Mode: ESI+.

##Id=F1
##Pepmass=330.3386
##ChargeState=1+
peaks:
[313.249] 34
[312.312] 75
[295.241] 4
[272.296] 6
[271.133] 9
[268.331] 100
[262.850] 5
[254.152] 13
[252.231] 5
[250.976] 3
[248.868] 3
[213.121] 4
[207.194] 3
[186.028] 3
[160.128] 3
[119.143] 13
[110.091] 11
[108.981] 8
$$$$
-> Tentative composition C20H44NO2+. Much of the strong signal is not assigned to this ion. Eluted at 857 s.

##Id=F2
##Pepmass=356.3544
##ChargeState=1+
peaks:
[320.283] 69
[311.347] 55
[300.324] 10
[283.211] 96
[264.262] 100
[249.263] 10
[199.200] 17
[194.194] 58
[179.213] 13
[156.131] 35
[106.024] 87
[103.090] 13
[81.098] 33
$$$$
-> Tentative composition C22H46NO2+. Much of the strong signal is not assigned to this ion. Eluted at 880 s.

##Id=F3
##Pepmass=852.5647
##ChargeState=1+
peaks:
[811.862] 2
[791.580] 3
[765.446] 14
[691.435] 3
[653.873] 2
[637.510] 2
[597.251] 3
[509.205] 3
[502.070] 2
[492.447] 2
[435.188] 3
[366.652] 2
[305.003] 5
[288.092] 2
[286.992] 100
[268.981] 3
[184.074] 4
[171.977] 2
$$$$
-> Tentative composition C43H83NO13P+. This ion alone may not settle the call. (p = 0.74). Eluted at 898 s.
Peak formulas, by exact mass: 286.992 C9H5NO10+• | 184.074 C5H15NO4P+

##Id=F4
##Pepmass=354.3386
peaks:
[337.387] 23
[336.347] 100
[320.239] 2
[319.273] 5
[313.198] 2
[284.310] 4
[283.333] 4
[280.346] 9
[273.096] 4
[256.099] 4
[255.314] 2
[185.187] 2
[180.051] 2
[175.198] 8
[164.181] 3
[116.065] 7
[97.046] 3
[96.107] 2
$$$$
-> Tentative composition C22H44NO2+. Much of the strong signal is not assigned to this ion. Eluted at 873 s.

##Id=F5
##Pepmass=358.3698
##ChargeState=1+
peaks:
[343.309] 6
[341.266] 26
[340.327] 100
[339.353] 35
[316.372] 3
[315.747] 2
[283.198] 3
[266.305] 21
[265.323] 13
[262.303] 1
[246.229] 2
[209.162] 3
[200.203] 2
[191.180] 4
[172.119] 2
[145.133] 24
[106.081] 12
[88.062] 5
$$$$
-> Tentative composition C22H48NO2+. Eluted at 885 s.

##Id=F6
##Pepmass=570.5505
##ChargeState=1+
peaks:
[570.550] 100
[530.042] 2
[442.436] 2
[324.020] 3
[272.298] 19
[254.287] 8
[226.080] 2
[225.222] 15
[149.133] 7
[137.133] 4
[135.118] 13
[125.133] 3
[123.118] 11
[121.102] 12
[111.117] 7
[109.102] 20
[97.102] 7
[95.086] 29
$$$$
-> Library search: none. No confident formula. By mass alone: 149.133 C11H17+, 137.133 C10H17+, 135.118 C10H15+, 125.133 C9H17+, 123.118 C9H15+, 121.102 C9H13+, 111.117 C8H15+, 109.102 C8H13+, 97.102 C7H13+, 95.086 C7H11+. Eluted at 865 s.

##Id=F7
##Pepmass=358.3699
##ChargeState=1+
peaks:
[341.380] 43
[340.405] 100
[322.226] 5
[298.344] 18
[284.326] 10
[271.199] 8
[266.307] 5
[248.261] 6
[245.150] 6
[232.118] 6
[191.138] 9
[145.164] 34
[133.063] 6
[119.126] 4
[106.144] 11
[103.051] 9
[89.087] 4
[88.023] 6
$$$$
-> Tentative composition C22H48NO2+. Much of the strong signal is not assigned to this ion. Eluted at 906 s.

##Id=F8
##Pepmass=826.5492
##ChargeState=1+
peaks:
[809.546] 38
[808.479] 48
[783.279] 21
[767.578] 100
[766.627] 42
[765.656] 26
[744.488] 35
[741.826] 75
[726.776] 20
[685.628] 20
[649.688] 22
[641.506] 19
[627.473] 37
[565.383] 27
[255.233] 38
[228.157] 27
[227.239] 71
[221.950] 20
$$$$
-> Tentative composition C41H81NO13P+. This ion alone may not settle the call. Eluted at 896 s.

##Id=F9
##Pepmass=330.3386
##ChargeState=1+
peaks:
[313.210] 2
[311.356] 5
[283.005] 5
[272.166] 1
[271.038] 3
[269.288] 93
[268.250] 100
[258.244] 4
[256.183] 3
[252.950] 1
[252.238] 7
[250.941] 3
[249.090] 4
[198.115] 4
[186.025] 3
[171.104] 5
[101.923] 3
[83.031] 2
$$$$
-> Composition C20H44NO2+; not identified further. This scan alone may not settle the call. Much of the strong signal is not assigned to this ion. Eluted at 898 s.

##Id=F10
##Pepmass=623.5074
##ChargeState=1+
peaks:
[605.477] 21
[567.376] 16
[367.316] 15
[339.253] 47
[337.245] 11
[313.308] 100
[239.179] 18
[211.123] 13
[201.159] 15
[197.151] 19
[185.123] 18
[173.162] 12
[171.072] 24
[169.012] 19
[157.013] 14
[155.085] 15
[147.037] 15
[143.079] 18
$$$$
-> Tentative composition C41H67O4+. This scan alone may not settle the call. Much of the strong signal is not assigned to this ion. Eluted at 878 s.

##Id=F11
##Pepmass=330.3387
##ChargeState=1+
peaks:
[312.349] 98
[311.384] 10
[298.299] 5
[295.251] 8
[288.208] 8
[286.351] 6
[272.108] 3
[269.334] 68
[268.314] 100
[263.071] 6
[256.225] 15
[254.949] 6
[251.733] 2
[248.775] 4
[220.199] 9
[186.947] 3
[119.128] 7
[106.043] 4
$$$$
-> Tentative composition C20H44NO2+. This scan alone may not settle the call. Much of the strong signal is not assigned to this ion. Eluted at 877 s.

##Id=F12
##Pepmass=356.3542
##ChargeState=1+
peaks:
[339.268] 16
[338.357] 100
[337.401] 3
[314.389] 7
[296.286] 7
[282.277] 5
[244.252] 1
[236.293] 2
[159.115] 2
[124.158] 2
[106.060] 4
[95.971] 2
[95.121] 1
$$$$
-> Composition C22H46NO2+; not identified further. Much of the strong signal is not assigned to this ion. Eluted at 890 s.

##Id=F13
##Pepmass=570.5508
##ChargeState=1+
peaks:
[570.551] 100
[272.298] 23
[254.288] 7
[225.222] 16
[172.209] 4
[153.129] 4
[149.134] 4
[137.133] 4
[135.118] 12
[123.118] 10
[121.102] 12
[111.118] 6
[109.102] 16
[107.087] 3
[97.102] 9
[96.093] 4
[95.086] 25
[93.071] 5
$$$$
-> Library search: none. No confident formula. By mass alone: 137.133 C10H17+, 135.118 C10H15+, 123.118 C9H15+, 121.102 C9H13+, 111.118 C8H15+, 109.102 C8H13+, 97.102 C7H13+, 95.086 C7H11+, 93.071 C7H9+. Eluted at 855 s.

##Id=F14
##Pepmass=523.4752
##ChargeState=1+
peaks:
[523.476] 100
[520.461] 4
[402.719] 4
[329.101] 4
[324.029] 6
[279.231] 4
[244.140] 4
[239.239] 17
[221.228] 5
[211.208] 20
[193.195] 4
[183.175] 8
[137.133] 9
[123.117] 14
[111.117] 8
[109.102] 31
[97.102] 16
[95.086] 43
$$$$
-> Tentative composition C33H63O4+. Eluted at 876 s.
Peak formulas, by exact mass: 523.476 C33H63O4+ (precursor) | 239.239 C16H31O+ | 221.228 C16H29+ | 211.208 C14H27O+ | 183.175 C12H23O+ | 137.133 C10H17+ | 123.117 C9H15+ | 111.117 C8H15+ | 109.102 C8H13+ | 97.102 C7H13+ | 95.086 C7H11+

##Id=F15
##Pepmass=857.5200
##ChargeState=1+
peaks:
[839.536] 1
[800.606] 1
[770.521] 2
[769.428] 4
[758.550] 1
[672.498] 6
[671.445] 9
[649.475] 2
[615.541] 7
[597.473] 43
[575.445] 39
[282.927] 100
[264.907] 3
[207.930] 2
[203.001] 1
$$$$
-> Tentative composition C43H79NaO13P+. This scan alone may not settle the call. Much of the strong signal is not assigned to this ion. Eluted at 901 s.

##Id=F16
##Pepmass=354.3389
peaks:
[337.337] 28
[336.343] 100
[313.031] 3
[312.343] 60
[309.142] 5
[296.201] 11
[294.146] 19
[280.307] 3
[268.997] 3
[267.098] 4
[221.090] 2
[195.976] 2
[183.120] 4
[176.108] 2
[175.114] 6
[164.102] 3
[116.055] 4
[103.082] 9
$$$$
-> Tentative composition C22H44NO2+. This scan alone may not settle the call. Much of the strong signal is not assigned to this ion. Eluted at 864 s.

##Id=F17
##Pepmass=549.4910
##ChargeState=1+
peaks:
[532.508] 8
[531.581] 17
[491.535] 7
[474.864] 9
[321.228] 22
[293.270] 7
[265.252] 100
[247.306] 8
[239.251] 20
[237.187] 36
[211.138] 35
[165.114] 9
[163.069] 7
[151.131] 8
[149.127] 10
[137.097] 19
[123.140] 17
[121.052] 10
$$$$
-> Tentative composition C35H65O4+. Eluted at 881 s.

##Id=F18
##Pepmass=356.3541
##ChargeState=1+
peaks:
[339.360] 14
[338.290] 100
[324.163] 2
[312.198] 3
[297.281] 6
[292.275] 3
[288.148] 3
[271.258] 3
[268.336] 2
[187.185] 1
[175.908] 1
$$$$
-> Tentative composition C22H46NO2+. Much of the strong signal is not assigned to this ion. Eluted at 860 s.

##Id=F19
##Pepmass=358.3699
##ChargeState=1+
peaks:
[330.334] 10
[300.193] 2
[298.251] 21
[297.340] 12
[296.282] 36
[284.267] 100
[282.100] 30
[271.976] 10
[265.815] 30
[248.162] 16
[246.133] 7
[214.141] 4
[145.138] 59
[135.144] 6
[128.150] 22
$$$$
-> Tentative composition C22H48NO2+. Much of the strong signal is not assigned to this ion. Eluted at 865 s.

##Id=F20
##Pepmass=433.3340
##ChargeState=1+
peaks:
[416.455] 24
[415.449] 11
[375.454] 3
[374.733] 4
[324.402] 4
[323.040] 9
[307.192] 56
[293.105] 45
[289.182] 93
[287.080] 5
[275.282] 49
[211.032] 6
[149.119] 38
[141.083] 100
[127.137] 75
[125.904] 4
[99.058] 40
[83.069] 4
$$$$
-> Tentative composition C27H45O4+. This scan alone may not settle the call. Much of the strong signal is not assigned to this ion. Eluted at 884 s.

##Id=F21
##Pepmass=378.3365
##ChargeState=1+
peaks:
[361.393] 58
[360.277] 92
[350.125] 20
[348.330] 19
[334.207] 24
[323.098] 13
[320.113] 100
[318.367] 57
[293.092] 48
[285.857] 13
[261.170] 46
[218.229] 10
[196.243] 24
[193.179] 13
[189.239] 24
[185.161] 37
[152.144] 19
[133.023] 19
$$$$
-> Tentative composition C22H45NNaO2+. This ion alone may not settle the call. Much of the strong signal is not assigned to this ion. Eluted at 852 s.

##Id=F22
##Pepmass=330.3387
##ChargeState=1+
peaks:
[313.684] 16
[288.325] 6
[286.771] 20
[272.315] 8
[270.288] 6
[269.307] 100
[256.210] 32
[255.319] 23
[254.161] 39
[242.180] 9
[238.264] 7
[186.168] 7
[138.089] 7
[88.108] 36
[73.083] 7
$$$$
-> Tentative composition C20H44NO2+. Much of the strong signal is not assigned to this ion. Eluted at 908 s.

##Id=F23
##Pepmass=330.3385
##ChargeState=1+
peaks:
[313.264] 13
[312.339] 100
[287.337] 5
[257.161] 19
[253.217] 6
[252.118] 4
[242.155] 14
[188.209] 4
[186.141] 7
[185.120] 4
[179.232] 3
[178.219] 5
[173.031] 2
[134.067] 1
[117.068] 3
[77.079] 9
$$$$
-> Tentative composition C20H44NO2+. Much of the strong signal is not assigned to this ion. Eluted at 868 s.

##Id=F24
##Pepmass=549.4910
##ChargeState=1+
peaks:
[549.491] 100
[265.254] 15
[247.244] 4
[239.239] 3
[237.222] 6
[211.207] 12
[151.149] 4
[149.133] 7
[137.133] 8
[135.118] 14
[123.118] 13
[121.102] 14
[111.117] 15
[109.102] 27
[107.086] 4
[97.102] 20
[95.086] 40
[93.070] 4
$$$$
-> Likely formula C35H66O5 ([M+H-H2O]+, ion C35H65O4+). Class: Glycerolipids. (p = 0.90). Eluted at 880 s.
Peak formulas, by exact mass: 549.491 C35H65O4+ (precursor) | 265.254 C18H33O+ | 247.244 C18H31+ | 239.239 C16H31O+ | 237.222 C16H29O+ | 211.207 C14H27O+ | 151.149 C11H19+ | 149.133 C11H17+ | 137.133 C10H17+ | 135.118 C10H15+ | 123.118 C9H15+ | 121.102 C9H13+ | 111.117 C8H15+ | 109.102 C8H13+ | 107.086 C8H11+ | 97.102 C7H13+ | 95.086 C7H11+ | 93.070 C7H9+

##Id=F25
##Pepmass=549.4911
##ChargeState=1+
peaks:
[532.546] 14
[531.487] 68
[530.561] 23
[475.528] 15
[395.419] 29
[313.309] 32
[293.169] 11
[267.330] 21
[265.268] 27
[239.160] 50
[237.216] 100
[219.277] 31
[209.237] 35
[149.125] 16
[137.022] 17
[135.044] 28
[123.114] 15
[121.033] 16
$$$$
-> Composition C35H65O4+; not identified further. This scan alone may not settle the call. Much of the strong signal is not assigned to this ion. Eluted at 901 s.

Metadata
Organism or sample type: Homo sapiens
MS platform: LTQ Orbitrap Velos
Study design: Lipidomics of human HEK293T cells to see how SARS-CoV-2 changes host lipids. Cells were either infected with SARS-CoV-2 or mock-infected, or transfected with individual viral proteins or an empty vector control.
Strain: HEK293T
Time: 48 h
Treatment: viral protein E plasmid
Material: cells
Study: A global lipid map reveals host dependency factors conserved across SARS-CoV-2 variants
